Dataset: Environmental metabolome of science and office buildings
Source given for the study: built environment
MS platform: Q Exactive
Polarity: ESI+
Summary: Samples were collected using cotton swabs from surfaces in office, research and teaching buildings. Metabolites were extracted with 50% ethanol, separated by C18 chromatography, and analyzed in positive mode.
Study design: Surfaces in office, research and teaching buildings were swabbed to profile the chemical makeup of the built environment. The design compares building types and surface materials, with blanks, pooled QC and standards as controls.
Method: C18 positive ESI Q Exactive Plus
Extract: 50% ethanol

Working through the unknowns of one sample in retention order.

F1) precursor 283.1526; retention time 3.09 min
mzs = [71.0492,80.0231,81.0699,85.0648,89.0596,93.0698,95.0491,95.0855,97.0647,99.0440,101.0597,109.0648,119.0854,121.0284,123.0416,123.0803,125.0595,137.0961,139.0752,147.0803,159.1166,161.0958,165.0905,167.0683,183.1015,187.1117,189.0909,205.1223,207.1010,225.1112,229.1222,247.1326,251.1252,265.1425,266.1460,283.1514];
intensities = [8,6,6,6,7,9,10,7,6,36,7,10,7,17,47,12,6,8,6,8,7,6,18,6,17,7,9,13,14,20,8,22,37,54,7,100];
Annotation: Neutral losses: H2O to 265.1425, 2 H2O to 247.1326, 3 H2O to 229.1222. By mass alone: 159.1166 C12H15+, 137.0961 C9H13O+, 125.0595 C7H9O2+, 123.0803 C8H11O+, 119.0854 C9H11+, 109.0648 C7H9O+, 101.0597 C5H9O2+, 99.0440 C5H7O2+, 97.0647 C6H9O+, 95.0855 C7H11+, 95.0491 C6H7O+, 93.0698 C7H9+, 89.0596 C4H9O2+, 85.0648 C5H9O+, 81.0699 C6H9+, 71.0492 C4H7O+. No formula scored well. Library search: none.

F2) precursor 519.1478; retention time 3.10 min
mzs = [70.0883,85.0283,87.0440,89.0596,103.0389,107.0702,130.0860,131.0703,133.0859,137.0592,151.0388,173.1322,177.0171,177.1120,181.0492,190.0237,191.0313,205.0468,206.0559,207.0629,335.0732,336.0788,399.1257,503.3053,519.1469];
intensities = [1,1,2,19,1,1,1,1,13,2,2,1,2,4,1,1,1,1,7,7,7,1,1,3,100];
annotation = ["","C4H5O2+","C4H7O2+","C4H9O2+","","C4H11O3+","","","C6H13O3+","C8H9O2+","C8H7O3+","C13H17+","","C8H17O4+","C9H9O4+","","C8H8NaO4+","C9H10NaO4+","","C9H12NaO4+","C14H16NaO8+","","C16H24NaO10+","","C23H28NaO12+ precursor"]
Annotation: C23H28NaO12+; most likely C23H28O12 as [M+Na]+. No structure assigned. This scan alone may not settle the call.
Possible structures for C23H28O12 [M+Na]+ (probability): 25% COc1cc(CO)ccc1OC1OC(COC(=O)c2cc(OC)c(O)c(OC)c2)C(O)C(O)C1O | 6% COc1cc(C(=O)OCC2OC(Oc3ccc(CCO)cc3O)C(O)C(O)C2O)cc(OC)c1O | 5% COc1cc(C(=O)OCC2OC(Oc3cc(CCO)ccc3O)C(O)C(O)C2O)cc(OC)c1O | 64% none of these

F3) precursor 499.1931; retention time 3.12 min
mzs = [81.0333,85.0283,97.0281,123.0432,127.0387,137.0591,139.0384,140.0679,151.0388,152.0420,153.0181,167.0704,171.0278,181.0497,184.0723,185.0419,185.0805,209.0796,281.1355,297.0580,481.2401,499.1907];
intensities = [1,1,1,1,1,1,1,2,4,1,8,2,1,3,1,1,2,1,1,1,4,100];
annotation = ["C5H5O+","C4H5O2+","C5H5O2+","C7H7O2+","C6H7O3+","C8H9O2+","C7H7O3+","","C8H7O3+","","C7H5O4+","C9H11O3+","C7H7O5+","C9H9O4+","C9H12O4+•","C6H10NaO5+","C9H13O4+","","C13H22NaO5+","C11H14NaO8+","","C25H32NaO9+ precursor"]
Annotation: C25H32NaO9+; most likely C25H32O9 as [M+Na]+. No structure assigned.

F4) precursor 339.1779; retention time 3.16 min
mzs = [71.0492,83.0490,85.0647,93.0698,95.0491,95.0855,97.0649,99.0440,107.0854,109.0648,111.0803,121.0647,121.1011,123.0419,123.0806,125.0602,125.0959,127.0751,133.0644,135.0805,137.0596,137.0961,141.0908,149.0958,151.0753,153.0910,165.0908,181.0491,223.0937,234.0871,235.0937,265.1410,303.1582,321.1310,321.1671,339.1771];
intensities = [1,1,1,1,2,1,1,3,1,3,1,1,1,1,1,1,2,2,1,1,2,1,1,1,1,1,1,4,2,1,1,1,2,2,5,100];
annotation = ["C4H7O+","C5H7O+","C5H9O+","C7H9+","C6H7O+","C7H11+","C6H9O+","C5H7O2+","C8H11+","C7H9O+","C7H11O+","C8H9O+","","C5H8NaO2+","C8H11O+","C7H9O2+","","C7H11O2+","C9H9O+","C9H11O+","C8H9O2+","C9H13O+","C8H13O2+","C10H13O+","C9H11O2+","C9H13O2+","C10H13O2+","C9H9O4+","C10H16NaO4+","","C11H16NaO4+","C13H22NaO4+","","","C16H26NaO5+","C16H28NaO6+ precursor"]
Annotation: C16H28NaO6+; most likely C16H28O6 as [M+Na]+. No structure assigned.
Possible structures for C16H28O6 [M+Na]+ (probability): 10% CCCC(O)CC1CC(O)C=CC(O)C(O)C(C)(C)C(=O)O1 | 90% none of these

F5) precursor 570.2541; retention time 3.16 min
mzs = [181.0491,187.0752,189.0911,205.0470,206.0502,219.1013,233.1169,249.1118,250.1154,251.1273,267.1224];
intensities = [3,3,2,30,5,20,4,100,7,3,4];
annotation = ["","","","","","C13H15O3+","","C14H17O4+","","","C14H19O5+"]
Annotation: C27H40NO12+; most likely C27H36O12 as [M+NH4]+. No structure assigned. Likely class: Lignan glycosides.
Possible structures for C27H36O12 [M+NH4]+ (probability): 30% Lyoniside, COc1cc(C2c3c(cc(OC)c(O)c3OC)CC(CO)C2COC2OCC(O)C(O)C2O)cc(OC)c1O | 70% none of these

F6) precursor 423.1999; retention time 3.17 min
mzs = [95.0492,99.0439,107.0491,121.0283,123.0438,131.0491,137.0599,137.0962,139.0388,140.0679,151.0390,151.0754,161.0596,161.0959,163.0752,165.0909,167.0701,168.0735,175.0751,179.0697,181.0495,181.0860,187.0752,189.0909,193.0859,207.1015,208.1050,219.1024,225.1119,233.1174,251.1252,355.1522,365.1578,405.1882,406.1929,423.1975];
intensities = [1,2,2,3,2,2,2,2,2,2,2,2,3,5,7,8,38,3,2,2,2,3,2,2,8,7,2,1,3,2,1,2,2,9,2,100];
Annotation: Neutral losses: H2O to 405.1882. By mass alone: 139.0388 C7H7O3+, 137.0962 C9H13O+, 137.0599 C8H9O2+, 123.0438 C7H7O2+, 107.0491 C7H7O+. Ranked ion formulas (unconfirmed): C17H32ClN4O6+ (score 0.12, explains 100%); C20H32NaO8+ (score 0.11, explains 96%). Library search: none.

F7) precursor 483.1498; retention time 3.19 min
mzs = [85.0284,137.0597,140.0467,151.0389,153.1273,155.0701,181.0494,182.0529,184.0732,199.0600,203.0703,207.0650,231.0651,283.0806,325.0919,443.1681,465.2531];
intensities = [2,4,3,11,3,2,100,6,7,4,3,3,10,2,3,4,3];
annotation = ["","","","C8H7O3+","","","C9H9O4+","","","","","","C13H11O4+","","","",""]
Annotation: Tentatively COc1cc(OC2OC(COC(=O)c3cc(OC)c(O)c(OC)c3)C(O)C(O)C2O)ccc1O or a related isomer (C22H26O12, [M+H]+). Likely class: Tannins.
Possible structures for C22H26O12 [M+H]+ (probability): 16% COc1cc(OC2OC(COC(=O)c3cc(OC)c(O)c(OC)c3)C(O)C(O)C2O)ccc1O | 4% 4-Hydroxy-2-methoxyphenol 1-O-(6-O-syringoyl)glucoside, COc1cc(O)ccc1OC1OC(COC(=O)c2cc(OC)c(O)c(OC)c2)C(O)C(O)C1O | 80% none of these

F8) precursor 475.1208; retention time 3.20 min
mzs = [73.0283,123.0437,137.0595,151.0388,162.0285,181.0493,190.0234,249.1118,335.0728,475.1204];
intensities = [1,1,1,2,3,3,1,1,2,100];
annotation = ["C3H5O2+","C7H7O2+","C8H9O2+","C8H7O3+","C7H7NaO3+•","C9H9O4+","C8H7NaO4+•","C14H17O4+","C14H16NaO8+","C21H24NaO11+ precursor"]
Annotation: Tentatively COc1cc(C(=O)OCC2OC(Oc3ccc(O)cc3OC)C(O)C(O)C2O)ccc1O or a related isomer (C21H24O11, [M+Na]+). Likely class: Tannins.
Possible structures for C21H24O11 [M+Na]+ (probability): 18% COc1cc(C(=O)OCC2OC(Oc3ccc(O)cc3OC)C(O)C(O)C2O)ccc1O | 5% COc1cc(OC2OC(COC(=O)c3ccc(O)c(OC)c3)C(O)C(O)C2O)ccc1O | 77% none of these

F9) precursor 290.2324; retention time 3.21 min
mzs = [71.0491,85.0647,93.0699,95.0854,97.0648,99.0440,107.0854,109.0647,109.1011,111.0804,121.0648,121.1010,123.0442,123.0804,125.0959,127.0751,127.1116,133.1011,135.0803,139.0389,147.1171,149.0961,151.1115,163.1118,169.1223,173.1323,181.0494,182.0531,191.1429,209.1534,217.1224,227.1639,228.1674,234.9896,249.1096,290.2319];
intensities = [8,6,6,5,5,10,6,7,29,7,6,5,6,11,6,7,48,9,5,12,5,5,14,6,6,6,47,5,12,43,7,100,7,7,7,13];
annotation = ["C4H7O+","C5H9O+","C7H9+","C7H11+","C6H9O+","C5H7O2+","C8H11+","C7H9O+","C8H13+","C7H11O+","C8H9O+","","C7H7O2+","C8H11O+","","C7H11O2+","C8H15O+","C10H13+","C9H11O+","","C11H15+","C10H13O+","C10H15O+","","","C13H17+","","","C13H19O+","C13H21O2+","","C13H23O3+","","","","C15H32NO4+ precursor"]
Annotation: C15H32NO4+; most likely C15H28O4 as [M+NH4]+. No structure assigned.

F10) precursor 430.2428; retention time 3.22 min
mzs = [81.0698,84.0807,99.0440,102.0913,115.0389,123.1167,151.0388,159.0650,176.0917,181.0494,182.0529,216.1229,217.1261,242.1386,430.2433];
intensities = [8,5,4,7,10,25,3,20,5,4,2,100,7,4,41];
annotation = ["C6H9+","C5H10N+ tetrahydropyridinium (piperidine type)","","C5H12NO+","C5H7O3+","C9H15+","","C7H11O4+","C7H14NO4+","C9H9O4+","","C10H18NO4+","","","C21H36NO8+ precursor"]
Annotation: Likely COC(=O)CCC(=O)OCCN1C(C)(C)CC(OC(=O)CCC(=O)OC)CC1(C)C (C21H35NO8, [M+H]+). Likely class: Carboxylic acids and derivatives.
Possible structures for C21H35NO8 [M+H]+ (probability): 78% COC(=O)CCC(=O)OCCN1C(C)(C)CC(OC(=O)CCC(=O)OC)CC1(C)C | 22% none of these

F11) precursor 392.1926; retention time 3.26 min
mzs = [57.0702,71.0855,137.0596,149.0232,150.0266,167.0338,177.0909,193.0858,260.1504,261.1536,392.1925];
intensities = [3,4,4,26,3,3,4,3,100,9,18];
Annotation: Reads as magnesium adduct ion (MgC16H33N2O5Cl+).

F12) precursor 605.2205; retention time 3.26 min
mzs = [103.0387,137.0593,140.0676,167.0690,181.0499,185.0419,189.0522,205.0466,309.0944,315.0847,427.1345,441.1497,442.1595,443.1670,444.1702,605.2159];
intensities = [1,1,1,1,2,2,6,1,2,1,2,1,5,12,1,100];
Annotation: Neutral losses: C6H10O5 to 443.1670. By mass alone: 103.0387 C4H7O3+. No formula scored well. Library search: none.

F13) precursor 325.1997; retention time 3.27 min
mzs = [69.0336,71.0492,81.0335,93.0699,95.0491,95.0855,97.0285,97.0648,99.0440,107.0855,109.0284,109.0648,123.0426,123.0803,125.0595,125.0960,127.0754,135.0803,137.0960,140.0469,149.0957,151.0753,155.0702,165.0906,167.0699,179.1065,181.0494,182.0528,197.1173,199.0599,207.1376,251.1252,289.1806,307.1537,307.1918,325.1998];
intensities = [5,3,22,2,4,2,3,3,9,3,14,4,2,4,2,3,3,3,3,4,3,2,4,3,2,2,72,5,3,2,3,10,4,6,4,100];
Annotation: Ranked ion formulas (unconfirmed): C18H29O5+ (score 0.76, explains 82%). If C18H29O5+: fragment formulas: 289.1806 C18H25O3+, 181.0494 C9H9O4+, 155.0702 C8H11O3+, 135.0803 C9H11O+, 123.0803 C8H11O+, 109.0648 C7H9O+, 109.0284 C6H5O2+, 99.0440 C5H7O2+, 97.0648 C6H9O+, 97.0285 C5H5O2+, 95.0491 C6H7O+, 81.0335 C5H5O+, 71.0492 C4H7O+, 69.0336 C4H5O+. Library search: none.

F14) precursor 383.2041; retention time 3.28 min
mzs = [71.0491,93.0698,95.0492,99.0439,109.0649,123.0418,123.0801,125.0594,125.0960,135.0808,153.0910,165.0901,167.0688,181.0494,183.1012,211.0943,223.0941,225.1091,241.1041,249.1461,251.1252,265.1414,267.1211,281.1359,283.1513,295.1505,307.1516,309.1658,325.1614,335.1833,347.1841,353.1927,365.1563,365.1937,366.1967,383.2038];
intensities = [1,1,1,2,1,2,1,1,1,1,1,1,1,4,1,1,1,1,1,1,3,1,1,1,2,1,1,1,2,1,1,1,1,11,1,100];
annotation = ["C4H7O+","C7H9+","C6H7O+","C5H7O2+","C7H9O+","C5H8NaO2+","C8H11O+","C7H9O2+","","C9H11O+","C9H13O2+","C10H13O2+","","C9H9O4+","C10H15O3+","C9H16NaO4+","C10H16NaO4+","C10H18NaO4+","C10H18NaO5+","C13H22NaO3+","C12H20NaO4+","C13H22NaO4+","","C13H22NaO5+","C13H24NaO5+","C14H24NaO5+","C15H24NaO5+","","C15H26NaO6+","C17H28NaO5+","","C17H30NaO6+","","C18H30NaO6+","","C18H32NaO7+ precursor"]
Annotation: C18H32NaO7+; most likely C18H32O7 as [M+Na]+. No structure assigned.

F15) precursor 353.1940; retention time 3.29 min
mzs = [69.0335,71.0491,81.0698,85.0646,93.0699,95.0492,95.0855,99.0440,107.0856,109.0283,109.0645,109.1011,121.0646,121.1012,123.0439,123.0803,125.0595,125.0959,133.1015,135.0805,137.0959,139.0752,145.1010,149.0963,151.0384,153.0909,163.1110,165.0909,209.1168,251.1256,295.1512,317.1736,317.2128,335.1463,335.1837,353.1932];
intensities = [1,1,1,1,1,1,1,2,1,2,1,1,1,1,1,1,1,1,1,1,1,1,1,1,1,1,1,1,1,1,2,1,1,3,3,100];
annotation = ["C4H5O+","C4H7O+","C6H9+","C5H9O+","C7H9+","C6H7O+","C7H11+","C5H7O2+","C8H11+","C6H5O2+","C7H9O+","C8H13+","C8H9O+","","C7H7O2+","C8H11O+","C7H9O2+","","C10H13+","C9H11O+","C9H13O+","C8H11O2+","C11H13+","C10H13O+","C8H7O3+","C9H13O2+","C11H15O+","C10H13O2+","C12H17O3+","C12H20NaO4+","C14H24NaO5+","","","","C17H28NaO5+","C17H30NaO6+ precursor"]
Annotation: Ion formula probably C17H30NaO6+. This scan alone may not settle the call.

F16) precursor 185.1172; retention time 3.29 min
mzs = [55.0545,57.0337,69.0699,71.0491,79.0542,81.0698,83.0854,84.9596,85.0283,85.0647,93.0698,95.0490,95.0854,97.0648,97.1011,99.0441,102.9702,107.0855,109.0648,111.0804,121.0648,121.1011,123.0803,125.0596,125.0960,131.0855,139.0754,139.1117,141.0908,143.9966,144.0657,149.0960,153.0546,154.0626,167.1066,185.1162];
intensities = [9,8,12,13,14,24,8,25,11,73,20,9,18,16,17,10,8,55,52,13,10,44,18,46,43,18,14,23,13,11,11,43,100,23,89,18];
annotation = ["C4H7+","C3H5O+","C5H9+","C4H7O+","C6H7+","C6H9+","C6H11+","","C4H5O2+","C5H9O+","C7H9+","C6H7O+","C7H11+","C6H9O+","C7H13+","C5H7O2+","","C8H11+","C7H9O+","C7H11O+","C8H9O+","","C8H11O+","C7H9O2+","","C10H11+","C8H11O2+","C9H15O+","C8H13O2+","","","C10H13O+","","","C10H15O2+","C10H17O3+ precursor"]
Annotation: C10H17O3+; most likely C10H16O3 as [M+H]+. No structure assigned.
